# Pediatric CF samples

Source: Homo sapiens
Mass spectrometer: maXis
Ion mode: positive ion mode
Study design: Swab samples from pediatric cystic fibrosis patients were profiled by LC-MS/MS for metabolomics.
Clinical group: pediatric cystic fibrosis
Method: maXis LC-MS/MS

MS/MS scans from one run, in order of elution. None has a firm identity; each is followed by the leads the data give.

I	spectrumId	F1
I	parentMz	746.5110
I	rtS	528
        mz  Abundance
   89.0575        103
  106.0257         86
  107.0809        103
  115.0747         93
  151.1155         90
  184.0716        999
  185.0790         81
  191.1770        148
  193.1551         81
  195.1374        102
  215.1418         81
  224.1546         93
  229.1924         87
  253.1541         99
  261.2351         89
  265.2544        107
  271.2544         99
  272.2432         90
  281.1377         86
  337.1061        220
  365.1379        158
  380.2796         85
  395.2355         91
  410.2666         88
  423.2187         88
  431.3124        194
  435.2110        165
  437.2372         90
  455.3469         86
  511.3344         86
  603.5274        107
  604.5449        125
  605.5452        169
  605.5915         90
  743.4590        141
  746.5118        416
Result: Ion formula probably C43H73NO7P+. Likely class: Glycerophospholipids. (p = 0.58).
Annotated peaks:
  746.5118 C43H73NO7P+ (precursor)
  604.5449 C42H70NO+ loss of CH3O6P
  511.3344 C32H48O3P+
  455.3469 C23H52O6P+
  431.3124 C27H43O4+
  380.2796 C22H38NO4+
  215.1418 C15H19O+
  195.1374 C12H19O2+
  184.0716 C9H12O4+•
  115.0747 C6H11O2+

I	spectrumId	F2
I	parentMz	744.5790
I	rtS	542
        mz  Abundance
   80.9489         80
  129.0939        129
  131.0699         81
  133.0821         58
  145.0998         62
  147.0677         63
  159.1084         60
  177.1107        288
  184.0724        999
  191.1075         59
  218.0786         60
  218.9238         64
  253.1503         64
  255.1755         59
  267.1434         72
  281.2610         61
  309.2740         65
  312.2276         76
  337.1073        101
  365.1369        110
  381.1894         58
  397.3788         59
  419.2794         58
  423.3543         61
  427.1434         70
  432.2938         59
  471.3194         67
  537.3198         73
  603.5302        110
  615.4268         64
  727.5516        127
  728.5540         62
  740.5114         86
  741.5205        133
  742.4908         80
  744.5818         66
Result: Mass differences fit NH3 to 727.5516. Low-mass fragments fit 131.0699 C6H11O3+.

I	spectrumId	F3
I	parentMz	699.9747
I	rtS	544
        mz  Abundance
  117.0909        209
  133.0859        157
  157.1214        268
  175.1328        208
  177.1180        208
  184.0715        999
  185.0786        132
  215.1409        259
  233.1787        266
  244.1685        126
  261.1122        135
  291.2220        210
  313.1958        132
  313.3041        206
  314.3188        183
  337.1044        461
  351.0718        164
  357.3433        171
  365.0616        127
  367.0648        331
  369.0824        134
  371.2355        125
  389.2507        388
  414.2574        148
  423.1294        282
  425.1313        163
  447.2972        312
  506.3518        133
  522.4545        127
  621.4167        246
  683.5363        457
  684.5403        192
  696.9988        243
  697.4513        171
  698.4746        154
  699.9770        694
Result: Low-mass fragments fit 133.0859 C6H13O3+, 117.0909 C6H13O2+.

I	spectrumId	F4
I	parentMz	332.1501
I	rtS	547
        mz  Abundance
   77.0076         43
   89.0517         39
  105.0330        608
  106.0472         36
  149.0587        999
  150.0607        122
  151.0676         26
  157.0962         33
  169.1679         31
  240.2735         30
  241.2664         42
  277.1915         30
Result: Tentatively Diethylene glycol dibenzoate, O=C(OCCOCCOC(=O)c1ccccc1)c1ccccc1 (C18H18O5, [M+NH4]+). This scan alone may not settle the call. (p = 0.65).
Annotated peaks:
  149.0587 C9H9O2+ loss of C9H13NO3
  105.0330 C7H5O+
Structure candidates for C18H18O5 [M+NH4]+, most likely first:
  Diethylene glycol dibenzoate, O=C(OCCOCCOC(=O)c1ccccc1)c1ccccc1 0.65
  none of these 0.35

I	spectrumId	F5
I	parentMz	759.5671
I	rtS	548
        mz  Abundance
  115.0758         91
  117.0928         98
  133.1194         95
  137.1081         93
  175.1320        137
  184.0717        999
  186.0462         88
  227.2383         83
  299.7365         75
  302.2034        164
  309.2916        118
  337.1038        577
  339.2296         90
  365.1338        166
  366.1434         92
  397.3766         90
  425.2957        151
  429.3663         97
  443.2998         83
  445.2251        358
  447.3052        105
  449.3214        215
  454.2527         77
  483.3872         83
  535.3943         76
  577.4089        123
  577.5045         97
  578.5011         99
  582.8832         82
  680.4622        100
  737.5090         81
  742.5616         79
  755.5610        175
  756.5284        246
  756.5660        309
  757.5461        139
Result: Likely the lipid PC 34:2 (C42H80NO8P, [M+H]+). What was isolated is the M+1 isotope of that ion. (p = 0.74)

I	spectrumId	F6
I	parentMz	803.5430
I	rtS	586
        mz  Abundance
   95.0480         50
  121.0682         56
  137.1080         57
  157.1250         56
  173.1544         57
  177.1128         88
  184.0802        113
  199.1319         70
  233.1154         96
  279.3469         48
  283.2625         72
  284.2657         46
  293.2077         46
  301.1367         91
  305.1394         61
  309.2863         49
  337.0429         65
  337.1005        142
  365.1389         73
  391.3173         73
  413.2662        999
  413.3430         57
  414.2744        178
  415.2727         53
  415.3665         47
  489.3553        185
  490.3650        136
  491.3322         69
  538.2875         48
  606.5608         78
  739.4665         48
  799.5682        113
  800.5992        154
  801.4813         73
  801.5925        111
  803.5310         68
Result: Ion formula probably C48H76NaO8+. Likely class: Steroids and steroid derivatives. (p = 0.61).
Annotated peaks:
  491.3322 C27H48NaO6+
  490.3650 C30H50O5+•
  391.3173 C23H44NaO3+
  365.1389 C22H21O5+
  293.2077 C16H30NaO3+
  283.2625 C18H35O2+
  199.1319 C11H19O3+
  95.0480 C6H7O+

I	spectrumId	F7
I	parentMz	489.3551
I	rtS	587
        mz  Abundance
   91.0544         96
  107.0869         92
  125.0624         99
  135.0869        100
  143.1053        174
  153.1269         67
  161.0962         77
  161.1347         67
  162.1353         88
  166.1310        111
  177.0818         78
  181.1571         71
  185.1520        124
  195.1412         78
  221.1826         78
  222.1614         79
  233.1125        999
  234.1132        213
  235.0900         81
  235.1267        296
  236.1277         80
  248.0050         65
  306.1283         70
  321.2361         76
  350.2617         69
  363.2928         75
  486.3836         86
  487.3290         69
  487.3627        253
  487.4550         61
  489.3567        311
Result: Ion formula probably C28H50NaO5+. This scan alone may not settle the call. Some main peaks are unassigned, so the spectrum may be mixed.

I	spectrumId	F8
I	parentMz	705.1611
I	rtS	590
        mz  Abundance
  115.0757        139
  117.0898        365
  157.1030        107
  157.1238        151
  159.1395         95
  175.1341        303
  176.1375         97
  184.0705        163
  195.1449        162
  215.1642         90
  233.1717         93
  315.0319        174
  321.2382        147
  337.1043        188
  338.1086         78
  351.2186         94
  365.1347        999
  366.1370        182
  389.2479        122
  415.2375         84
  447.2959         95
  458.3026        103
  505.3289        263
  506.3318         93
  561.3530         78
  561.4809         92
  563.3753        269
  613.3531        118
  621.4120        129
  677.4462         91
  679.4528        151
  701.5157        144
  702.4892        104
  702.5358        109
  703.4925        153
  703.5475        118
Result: Ion formula probably C30H34NaO18+.

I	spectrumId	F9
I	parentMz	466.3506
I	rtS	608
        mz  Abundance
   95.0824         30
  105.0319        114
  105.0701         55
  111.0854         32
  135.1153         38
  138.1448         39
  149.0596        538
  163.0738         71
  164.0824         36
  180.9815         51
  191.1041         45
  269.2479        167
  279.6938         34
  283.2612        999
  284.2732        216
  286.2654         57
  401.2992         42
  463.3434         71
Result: Likely formula C27H44O5 ([M+NH4]+, ion C27H48NO5+). Likely class: Benzene and substituted derivatives. This scan alone may not settle the call. (p = 0.91).
Annotated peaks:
  283.2612 C18H35O2+ loss of C9H13NO3
  269.2479 C17H33O2+ loss of C10H15NO3
  149.0596 C9H9O2+
  105.0701 C8H9+
Structure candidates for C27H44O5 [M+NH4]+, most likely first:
  2-(2-hexadecanoyloxyethoxy)ethyl benzoate, CCCCCCCCCCCCCCCC(=O)OCCOCCOC(=O)c1ccccc1 0.47
  none of these 0.53

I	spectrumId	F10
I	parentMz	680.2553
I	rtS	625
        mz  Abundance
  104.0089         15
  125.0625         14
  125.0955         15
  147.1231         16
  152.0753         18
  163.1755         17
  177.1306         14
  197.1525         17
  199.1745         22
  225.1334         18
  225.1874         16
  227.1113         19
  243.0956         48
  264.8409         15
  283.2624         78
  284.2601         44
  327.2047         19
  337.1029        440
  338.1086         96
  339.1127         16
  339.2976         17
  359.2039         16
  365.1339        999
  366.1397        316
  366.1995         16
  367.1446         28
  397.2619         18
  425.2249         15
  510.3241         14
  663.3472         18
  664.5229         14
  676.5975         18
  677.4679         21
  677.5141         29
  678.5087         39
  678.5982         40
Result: Tentative formulas, best first: C36H39N3NaO9+, score 0.10.

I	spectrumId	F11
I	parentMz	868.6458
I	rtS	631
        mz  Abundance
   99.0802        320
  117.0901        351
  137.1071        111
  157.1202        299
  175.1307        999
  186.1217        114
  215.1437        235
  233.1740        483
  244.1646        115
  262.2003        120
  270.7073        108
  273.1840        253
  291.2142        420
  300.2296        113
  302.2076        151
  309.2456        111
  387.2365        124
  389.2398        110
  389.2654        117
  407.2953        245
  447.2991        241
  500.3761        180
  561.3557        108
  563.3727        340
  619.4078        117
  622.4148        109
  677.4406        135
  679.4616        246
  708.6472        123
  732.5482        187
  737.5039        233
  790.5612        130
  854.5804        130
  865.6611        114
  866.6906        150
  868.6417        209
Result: Low-mass fragments fit 137.1071 C8H13N2+, 99.0802 C6H11O+.

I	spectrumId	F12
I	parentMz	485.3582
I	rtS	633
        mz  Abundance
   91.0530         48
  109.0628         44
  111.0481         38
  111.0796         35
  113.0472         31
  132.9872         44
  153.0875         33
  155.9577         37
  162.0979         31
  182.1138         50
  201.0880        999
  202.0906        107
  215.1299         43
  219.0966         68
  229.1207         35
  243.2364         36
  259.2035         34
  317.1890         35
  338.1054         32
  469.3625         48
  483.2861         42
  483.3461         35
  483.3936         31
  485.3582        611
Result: Ion formula probably C29H50NaO4+. (p = 0.69).
Annotated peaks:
  485.3582 C29H50NaO4+ (precursor)
  201.0880 C11H14NaO2+
  109.0628 C5H10NaO+
  91.0530 C7H7+

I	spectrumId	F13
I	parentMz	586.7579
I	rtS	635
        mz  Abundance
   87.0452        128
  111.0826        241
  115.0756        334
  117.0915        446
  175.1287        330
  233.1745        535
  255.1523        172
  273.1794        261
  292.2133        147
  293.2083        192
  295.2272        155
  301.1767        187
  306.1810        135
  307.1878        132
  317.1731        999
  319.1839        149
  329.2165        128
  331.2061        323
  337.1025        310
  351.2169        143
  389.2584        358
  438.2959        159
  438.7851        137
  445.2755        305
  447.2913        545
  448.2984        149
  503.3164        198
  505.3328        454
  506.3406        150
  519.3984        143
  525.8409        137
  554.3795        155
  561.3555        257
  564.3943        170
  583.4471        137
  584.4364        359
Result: Low-mass fragments fit 117.0915 C6H13O2+, 115.0756 C6H11O2+.

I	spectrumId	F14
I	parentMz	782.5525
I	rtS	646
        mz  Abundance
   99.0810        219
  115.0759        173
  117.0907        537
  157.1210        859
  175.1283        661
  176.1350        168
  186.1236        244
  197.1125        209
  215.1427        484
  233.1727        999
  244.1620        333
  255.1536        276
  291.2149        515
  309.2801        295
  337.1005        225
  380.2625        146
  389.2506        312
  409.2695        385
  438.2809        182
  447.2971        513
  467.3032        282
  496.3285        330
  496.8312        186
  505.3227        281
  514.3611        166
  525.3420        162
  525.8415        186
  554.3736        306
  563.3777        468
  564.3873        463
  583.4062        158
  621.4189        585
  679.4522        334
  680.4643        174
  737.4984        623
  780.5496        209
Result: Low-mass fragments fit 117.0907 C6H13O2+, 115.0759 C6H11O2+, 99.0810 C6H11O+.

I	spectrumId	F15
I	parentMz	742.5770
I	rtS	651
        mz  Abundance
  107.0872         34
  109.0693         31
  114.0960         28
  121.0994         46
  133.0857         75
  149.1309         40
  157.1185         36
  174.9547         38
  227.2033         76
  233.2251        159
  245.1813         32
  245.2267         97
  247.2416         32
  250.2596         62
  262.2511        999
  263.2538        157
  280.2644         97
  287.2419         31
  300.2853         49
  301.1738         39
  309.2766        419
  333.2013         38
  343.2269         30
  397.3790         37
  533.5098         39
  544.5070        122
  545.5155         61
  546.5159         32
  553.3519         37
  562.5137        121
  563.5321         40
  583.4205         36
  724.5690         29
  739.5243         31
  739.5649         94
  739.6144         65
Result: Ion formula C42H80NO9+; adduct and structure open. Likely class: Sphingolipids. This scan alone may not settle the call. (p = 0.93).
Annotated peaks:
  544.5070 C36H66NO2+ loss of C6H14O7
  309.2766 C20H37O2+
  262.2511 C18H32N+
  245.2267 C18H29+
  233.2251 C17H29+

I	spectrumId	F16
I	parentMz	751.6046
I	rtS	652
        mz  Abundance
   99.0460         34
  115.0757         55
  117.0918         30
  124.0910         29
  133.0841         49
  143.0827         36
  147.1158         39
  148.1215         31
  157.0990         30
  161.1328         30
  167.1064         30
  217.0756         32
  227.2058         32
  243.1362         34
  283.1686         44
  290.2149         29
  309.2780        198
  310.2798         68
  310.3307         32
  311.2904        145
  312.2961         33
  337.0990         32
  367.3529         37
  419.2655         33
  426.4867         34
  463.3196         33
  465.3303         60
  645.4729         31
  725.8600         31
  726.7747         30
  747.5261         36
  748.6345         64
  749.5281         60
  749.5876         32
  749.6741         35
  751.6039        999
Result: Low-mass fragments fit 161.1328 C12H17+, 147.1158 C11H15+, 115.0757 C6H11O2+.
